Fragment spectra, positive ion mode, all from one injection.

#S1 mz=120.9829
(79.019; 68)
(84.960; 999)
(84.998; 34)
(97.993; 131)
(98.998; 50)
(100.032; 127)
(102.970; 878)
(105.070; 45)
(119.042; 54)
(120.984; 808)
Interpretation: Reads as inorganic or metal-containing ion. This scan alone may not settle the call. Confidence 0.60. tR 4.1 min.

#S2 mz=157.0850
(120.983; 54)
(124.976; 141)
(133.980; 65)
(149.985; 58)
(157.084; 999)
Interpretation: Reads as inorganic or metal-containing ion. This scan alone may not settle the call. Confidence 0.78. tR 4.0 min.

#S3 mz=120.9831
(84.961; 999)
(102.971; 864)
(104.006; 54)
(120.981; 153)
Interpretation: Reads as inorganic or metal-containing ion. This scan alone may not settle the call. Confidence 0.76. tR 4.1 min.

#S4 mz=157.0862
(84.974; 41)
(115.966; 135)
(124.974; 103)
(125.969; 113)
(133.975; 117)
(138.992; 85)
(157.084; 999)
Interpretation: Reads as inorganic or metal-containing ion. This scan alone may not settle the call. Confidence 0.65. tR 4.1 min.

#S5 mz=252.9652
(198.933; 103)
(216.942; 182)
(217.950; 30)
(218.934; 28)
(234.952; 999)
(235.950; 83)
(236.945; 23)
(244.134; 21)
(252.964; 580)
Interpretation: Reads as inorganic or metal-containing ion. Confidence 0.80. tR 3.3 min.

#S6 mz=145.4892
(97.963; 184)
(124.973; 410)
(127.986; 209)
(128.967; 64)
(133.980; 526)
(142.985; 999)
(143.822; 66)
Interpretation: Reads as inorganic or metal-containing ion. Confidence 0.80. tR 4.1 min.

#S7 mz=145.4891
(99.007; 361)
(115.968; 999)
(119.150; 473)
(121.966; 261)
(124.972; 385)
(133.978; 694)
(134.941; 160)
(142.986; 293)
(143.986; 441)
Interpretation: Reads as inorganic or metal-containing ion. This scan alone may not settle the call. Confidence 0.65. tR 4.1 min.

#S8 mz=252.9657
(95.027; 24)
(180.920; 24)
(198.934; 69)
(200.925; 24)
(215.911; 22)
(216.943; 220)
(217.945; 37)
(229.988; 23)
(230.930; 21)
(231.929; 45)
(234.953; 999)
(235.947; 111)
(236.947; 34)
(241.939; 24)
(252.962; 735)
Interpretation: Reads as inorganic or metal-containing ion. Confidence 0.80. tR 3.2 min.

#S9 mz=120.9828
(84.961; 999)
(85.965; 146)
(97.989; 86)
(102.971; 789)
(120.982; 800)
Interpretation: Reads as inorganic or metal-containing ion. This scan alone may not settle the call. Confidence 0.73. tR 4.1 min.

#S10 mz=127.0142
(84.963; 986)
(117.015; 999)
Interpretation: Reads as inorganic or metal-containing ion. This scan alone may not settle the call. Confidence 0.59. tR 4.2 min.

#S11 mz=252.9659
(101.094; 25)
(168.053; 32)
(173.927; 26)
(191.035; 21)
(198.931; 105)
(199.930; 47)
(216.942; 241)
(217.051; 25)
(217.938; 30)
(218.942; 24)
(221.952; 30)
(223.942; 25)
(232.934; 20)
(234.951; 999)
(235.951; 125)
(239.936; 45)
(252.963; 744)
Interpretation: Reads as inorganic or metal-containing ion. Confidence 0.80. tR 3.2 min.

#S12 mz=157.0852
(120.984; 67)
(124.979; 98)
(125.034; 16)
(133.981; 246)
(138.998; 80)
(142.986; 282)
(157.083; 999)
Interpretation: Reads as inorganic or metal-containing ion. Confidence 0.80. tR 4.2 min.

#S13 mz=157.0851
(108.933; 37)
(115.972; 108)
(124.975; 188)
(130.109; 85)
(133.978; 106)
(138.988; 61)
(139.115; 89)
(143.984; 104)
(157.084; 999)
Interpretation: Best ion formula, uncertain: C6H14NaO3+. This scan alone may not settle the call. tR 4.2 min.

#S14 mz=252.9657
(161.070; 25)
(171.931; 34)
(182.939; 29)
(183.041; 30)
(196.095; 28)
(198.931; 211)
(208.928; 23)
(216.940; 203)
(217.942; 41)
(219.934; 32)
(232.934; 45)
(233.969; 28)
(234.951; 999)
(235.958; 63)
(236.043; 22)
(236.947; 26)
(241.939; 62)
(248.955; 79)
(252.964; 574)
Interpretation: Reads as inorganic or metal-containing ion. Confidence 0.80. tR 4.0 min.

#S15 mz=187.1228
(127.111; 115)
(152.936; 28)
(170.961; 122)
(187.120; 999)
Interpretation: Best ion formula, uncertain: C10H16N2Na+. This ion alone may not settle the call. tR 4.2 min.

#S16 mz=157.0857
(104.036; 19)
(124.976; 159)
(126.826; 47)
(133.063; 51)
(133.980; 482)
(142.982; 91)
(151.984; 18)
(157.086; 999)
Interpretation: Reads as inorganic or metal-containing ion. Confidence 0.80. tR 4.2 min.

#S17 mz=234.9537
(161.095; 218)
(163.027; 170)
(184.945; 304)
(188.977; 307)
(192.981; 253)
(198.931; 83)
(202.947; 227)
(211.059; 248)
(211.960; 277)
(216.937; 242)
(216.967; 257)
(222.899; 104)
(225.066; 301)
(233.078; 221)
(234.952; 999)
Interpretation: Reads as inorganic or metal-containing ion. This scan alone may not settle the call. Confidence 0.68. tR 4.1 min.

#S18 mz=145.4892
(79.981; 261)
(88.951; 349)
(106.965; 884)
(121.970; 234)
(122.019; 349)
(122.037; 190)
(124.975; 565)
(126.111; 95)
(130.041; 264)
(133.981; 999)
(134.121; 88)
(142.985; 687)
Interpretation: Reads as inorganic or metal-containing ion. Confidence 0.80. tR 4.2 min.

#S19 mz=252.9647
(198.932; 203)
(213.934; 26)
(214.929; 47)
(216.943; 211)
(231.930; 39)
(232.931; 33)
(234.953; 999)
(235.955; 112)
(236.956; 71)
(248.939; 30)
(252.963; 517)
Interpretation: Reads as inorganic or metal-containing ion. Confidence 0.80. tR 4.1 min.

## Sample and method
Species: Homo sapiens
Acquired on: maXis
Study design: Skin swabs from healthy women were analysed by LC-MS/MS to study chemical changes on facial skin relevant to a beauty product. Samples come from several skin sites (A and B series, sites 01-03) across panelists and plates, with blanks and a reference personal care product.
This injection: extract: ethanol-water 1:1; method: C18 reverse phase, ESI positive, maXis; clinical group: healthy; material: facial skin swab
Dataset: Shiseido skin samples
Tags: skin, beauty products
Accession: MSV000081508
